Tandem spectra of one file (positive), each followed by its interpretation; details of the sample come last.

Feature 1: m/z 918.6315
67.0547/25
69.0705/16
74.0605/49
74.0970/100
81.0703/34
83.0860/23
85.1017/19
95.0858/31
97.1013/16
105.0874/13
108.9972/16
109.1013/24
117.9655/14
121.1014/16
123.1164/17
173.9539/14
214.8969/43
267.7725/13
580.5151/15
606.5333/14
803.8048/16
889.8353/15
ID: Unassigned. It comes off at 1237 s. Energy setting: 30.

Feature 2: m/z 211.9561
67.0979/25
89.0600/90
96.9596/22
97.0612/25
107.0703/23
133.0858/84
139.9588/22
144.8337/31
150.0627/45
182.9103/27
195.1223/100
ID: No confident match or formula. The spectrum may be mixed. It comes off at 1238 s. Energy setting: 30.

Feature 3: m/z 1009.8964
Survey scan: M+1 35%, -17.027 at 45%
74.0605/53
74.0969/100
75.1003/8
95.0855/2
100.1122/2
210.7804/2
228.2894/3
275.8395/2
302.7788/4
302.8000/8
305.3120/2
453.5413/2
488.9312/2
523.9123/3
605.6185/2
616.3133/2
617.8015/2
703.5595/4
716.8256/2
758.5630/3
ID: Unassigned. It comes off at 1238 s. Energy setting: 30.

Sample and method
Acquired on: Thermo Q Exactive HF-X Orbitrap
Run type: pooled QC
Method: data-dependent MS2, positive mode
Run details: chromatography: Reversed phase; Thermo Accucore C30 (150 x 2.1mm,2.6um); material: Hep3B Cells
Title: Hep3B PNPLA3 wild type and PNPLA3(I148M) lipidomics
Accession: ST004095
